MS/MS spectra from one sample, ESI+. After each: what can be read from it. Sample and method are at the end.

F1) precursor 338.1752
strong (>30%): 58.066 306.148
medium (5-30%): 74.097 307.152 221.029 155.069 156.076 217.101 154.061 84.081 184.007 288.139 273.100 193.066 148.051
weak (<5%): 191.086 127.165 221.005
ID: Small ions: 84.081 C5H10N+, 74.097 C4H12N+. No confident formula. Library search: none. RT 4.1 min.

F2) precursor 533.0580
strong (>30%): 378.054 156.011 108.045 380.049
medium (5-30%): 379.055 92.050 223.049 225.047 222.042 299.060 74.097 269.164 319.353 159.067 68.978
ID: Small ions: 159.067 C8H7N4+, 108.045 C6H6NO+, 92.050 C6H6N+, 74.097 C4H12N+. No confident formula. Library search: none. RT 4.6 min.

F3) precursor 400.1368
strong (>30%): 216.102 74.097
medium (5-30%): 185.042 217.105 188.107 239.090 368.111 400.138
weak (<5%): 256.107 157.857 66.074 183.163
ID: C19H23NNaO7+; most likely C19H23NO7 as [M+Na]+. No structure assigned. Confidence 0.79. RT 4.4 min.
Assigned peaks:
- 74.097 C4H12N+
- 185.042 C6H10NaO5+
- 188.107 C12H14NO+
- 216.102 C13H14NO2+ (loss of C6H9NaO5)
- 239.090 C10H16NaO5+ (loss of C9H7NO2)
- 368.111 C18H19NNaO6+ (loss of CH4O)
- 400.138 precursor

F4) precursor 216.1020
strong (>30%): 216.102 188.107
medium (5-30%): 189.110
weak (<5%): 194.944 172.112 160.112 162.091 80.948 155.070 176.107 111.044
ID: Tentative composition C13H14NO2+. Confidence 0.53. RT 4.4 min.
Assigned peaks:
- 160.112 C11H14N+ (loss of C2O2)
- 172.112 C12H14N+ (loss of CO2)
- 188.107 C12H14NO+ (loss of CO)
- 216.102 precursor

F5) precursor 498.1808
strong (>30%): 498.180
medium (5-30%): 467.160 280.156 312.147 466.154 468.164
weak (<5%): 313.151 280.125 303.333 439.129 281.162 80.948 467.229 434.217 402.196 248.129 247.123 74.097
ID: Mass differences fit CH4O to 466.154. Small ions: 74.097 C4H12N+. No confident formula. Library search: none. RT 4.3 min.

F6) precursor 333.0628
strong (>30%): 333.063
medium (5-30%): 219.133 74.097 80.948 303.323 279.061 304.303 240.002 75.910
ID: Ion formula C12H14N4NaO4S+; adduct and structure open. Another ion of the same compound would help confirm this. RT 4.3 min.

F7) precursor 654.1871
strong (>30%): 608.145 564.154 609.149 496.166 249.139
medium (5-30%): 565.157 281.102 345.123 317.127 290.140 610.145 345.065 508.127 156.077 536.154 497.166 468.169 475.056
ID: Mass differences fit C2H6O to 608.145. Small ions: 156.077 C6H10N3O2+. No confident formula. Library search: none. RT 4.9 min.

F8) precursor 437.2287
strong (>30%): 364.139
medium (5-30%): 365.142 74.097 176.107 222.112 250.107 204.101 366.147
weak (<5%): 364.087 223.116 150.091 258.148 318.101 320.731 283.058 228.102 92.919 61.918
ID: Small ions: 74.097 C4H12N+. Formula candidates: C22H33N2O7+ (49% of fragment height). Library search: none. RT 3.8 min.

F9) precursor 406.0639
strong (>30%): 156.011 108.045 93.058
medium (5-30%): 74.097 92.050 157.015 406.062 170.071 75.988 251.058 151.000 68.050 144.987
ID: Tentatively Nc1ccc(S(=O)(=O)Nc2ccc(S(=O)(=O)Nc3ncccn3)cc2)cc1 (C16H15N5O4S2, [M+H]+). Likely class: Benzene and substituted derivatives. Confidence 0.55. RT 4.0 min.
Assigned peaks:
- 68.050 C4H6N+
- 92.050 C6H6N+
- 93.058 C6H7N+•
- 108.045 C6H6NO+
- 151.000 C3H7N2OS2+
- 156.011 C6H6NO2S+
- 406.062 precursor
Possible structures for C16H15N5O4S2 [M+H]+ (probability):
- Nc1ccc(S(=O)(=O)Nc2ccc(S(=O)(=O)Nc3ncccn3)cc2)cc1 0.55
- not listed 0.45

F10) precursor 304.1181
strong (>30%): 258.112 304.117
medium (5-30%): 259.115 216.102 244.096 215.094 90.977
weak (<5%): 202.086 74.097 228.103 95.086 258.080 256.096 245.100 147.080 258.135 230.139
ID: C16H18NO5+; most likely C16H17NO5 as [M+H]+. No structure assigned. Confidence 0.90. RT 4.9 min.
Assigned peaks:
- 74.097 C4H12N+
- 202.086 C12H12NO2+ (loss of C4H6O3)
- 215.094 C13H13NO2+•
- 216.102 C13H14NO2+ (loss of C3H4O3)
- 244.096 C14H14NO3+ (loss of C2H4O2)
- 258.112 C15H16NO3+ (loss of CH2O2)
- 304.117 precursor

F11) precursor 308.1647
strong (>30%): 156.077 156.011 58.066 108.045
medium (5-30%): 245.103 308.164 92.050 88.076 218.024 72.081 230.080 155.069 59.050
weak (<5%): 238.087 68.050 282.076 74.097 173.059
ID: Small ions: 108.045 C6H6NO+, 92.050 C6H6N+, 88.076 C4H10NO+, 72.081 C4H10N+. No confident formula. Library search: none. RT 4.7 min.

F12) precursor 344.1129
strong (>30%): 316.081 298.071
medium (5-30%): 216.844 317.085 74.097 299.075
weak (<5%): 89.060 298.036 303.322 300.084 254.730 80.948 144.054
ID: C18H18NO6+; most likely C18H17NO6 as [M+H]+. No structure assigned. Confidence 0.74. RT 4.4 min.
Assigned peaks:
- 89.060 C4H9O2+
- 298.071 C16H12NO5+ (loss of C2H6O)
- 316.081 C16H14NO6+ (loss of C2H4)

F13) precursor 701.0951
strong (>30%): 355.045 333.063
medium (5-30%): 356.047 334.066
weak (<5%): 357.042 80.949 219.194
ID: Formula candidates: C18H31N4O21P2+ (95% of fragment height). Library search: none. RT 4.2 min.

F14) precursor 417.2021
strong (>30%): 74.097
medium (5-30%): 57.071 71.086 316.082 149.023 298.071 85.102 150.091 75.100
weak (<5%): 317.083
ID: Small ions: 150.091 C9H12NO+, 149.023 C8H5O3+, 85.102 C6H13+, 74.097 C4H12N+. Formula candidates: C22H29N2O6+ (53% of fragment height). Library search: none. RT 4.4 min.

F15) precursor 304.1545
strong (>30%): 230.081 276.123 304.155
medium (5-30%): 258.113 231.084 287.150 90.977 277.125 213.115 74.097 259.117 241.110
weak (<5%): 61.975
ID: C17H22NO4+; most likely C17H21NO4 as [M+H]+. No structure assigned. Confidence 0.82. RT 4.7 min.
Assigned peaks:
- 74.097 C4H12N+
- 230.081 C13H12NO3+ (loss of C4H10O)
- 258.113 C15H16NO3+ (loss of C2H6O)
- 276.123 C15H18NO4+ (loss of C2H4)
- 304.155 precursor

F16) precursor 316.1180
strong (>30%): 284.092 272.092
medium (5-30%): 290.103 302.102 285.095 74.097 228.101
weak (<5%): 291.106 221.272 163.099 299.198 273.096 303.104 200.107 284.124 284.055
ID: C17H18NO5+; most likely C17H17NO5 as [M+H]+. No structure assigned. Confidence 0.90. RT 4.5 min.
Assigned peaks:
- 272.092 C15H14NO4+ (loss of C2H4O)
- 284.092 C16H14NO4+ (loss of CH4O)
- 290.103 C15H16NO5+ (loss of C2H2)
- 302.102 C16H16NO5+ (loss of CH2)

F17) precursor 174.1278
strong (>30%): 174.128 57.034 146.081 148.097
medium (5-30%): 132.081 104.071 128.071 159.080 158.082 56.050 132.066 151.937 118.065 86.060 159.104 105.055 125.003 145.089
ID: Tentative composition C12H16N+. Much of the strong signal is not assigned to this ion. RT 4.5 min.

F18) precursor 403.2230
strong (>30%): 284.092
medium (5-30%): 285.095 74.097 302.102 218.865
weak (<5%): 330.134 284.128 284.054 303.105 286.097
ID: Tentative composition C22H31N2O5+. Much of the strong signal is not assigned to this ion. RT 4.8 min.

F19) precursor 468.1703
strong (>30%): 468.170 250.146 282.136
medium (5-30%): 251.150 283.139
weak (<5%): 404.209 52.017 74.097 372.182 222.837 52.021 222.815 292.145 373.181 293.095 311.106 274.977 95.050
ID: Small ions: 74.097 C4H12N+. No confident formula. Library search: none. RT 4.3 min.

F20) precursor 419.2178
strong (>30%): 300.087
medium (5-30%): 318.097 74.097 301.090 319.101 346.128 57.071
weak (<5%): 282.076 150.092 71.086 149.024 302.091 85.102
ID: Formula candidates: C22H31N2O6+ (32% of fragment height). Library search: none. RT 4.1 min.

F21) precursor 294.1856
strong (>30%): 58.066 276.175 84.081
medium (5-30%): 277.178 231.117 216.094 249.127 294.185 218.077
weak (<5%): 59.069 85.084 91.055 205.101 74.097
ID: Tentatively E-10-Hydroxyamitriptyline, CN(C)CCC=C1c2ccccc2CC(O)c2ccccc21 (C20H23NO, [M+H]+). Confidence 0.69. RT 4.9 min.
Assigned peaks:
- 58.066 C3H8N+
- 84.081 C5H10N+
- 231.117 C18H15+ (loss of C2H9NO)
- 249.127 C18H17O+ (loss of C2H7N)
- 276.175 C20H22N+ (loss of H2O)
- 294.185 precursor
Possible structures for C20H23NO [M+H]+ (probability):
- E-10-Hydroxyamitriptyline, CN(C)CCC=C1c2ccccc2CC(O)c2ccccc21 0.69
- CN(C)CCCC1(O)c2ccccc2C=Cc2ccccc21 0.07
- not listed 0.24

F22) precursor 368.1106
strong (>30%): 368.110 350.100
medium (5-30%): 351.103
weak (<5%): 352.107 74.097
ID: C18H19NNaO6+; most likely C18H19NO6 as [M+Na]+. No structure assigned. Another ion of the same compound would help confirm this. Confidence 0.89. RT 4.1 min.
Assigned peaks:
- 350.100 C18H17NNaO5+ (loss of H2O)
- 368.110 precursor

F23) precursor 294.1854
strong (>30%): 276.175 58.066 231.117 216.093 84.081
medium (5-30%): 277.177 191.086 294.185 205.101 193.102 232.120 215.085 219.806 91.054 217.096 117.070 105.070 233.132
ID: [M+H]+ of C20H23NO; a weak lead is E-10-Hydroxyamitriptyline, CN(C)CCC=C1c2ccccc2CC(O)c2ccccc21 or something close to it. Likely class: Dibenzocycloheptenes. Confidence 0.51. RT 4.2 min.
Assigned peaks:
- 58.066 C3H8N+
- 84.081 C5H10N+
- 91.054 C7H7+
- 105.070 C8H9+ (loss of C12H15NO)
- 117.070 C9H9+ (loss of C11H15NO)
- 191.086 C15H11+ (loss of C5H13NO)
- 193.102 C15H13+ (loss of C5H11NO)
- 205.101 C16H13+ (loss of C4H11NO)
- 216.093 C17H12+•
- 231.117 C18H15+ (loss of C2H9NO)
- 276.175 C20H22N+ (loss of H2O)
- 294.185 precursor
Possible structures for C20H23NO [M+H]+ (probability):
- E-10-Hydroxyamitriptyline, CN(C)CCC=C1c2ccccc2CC(O)c2ccccc21 0.43
- CN(C)CCCC1(O)c2ccccc2C=Cc2ccccc21 0.05
- not listed 0.52

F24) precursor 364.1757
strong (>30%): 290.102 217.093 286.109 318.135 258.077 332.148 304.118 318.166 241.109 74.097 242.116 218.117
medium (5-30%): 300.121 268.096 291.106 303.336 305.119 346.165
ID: C19H26NO6+; most likely C19H25NO6 as [M+H]+. No structure assigned. RT 4.5 min.

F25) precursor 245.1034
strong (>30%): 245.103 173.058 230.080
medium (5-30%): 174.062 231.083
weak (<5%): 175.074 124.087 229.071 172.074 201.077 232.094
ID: C12H13N4O2+; most likely C12H12N4O2 as [M+H]+. No structure assigned. Confidence 0.89. RT 4.2 min.
Assigned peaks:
- 173.058 C9H7N3O+•
- 230.080 C11H10N4O2+•
- 245.103 precursor

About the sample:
Instrument: Q Exactive HF
Study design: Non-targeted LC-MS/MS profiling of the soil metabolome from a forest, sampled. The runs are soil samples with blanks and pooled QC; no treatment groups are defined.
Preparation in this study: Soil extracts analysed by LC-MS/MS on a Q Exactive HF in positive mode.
Run type: pooled QC
Project: Tuebingen Forest Soil Meta-Metabolome
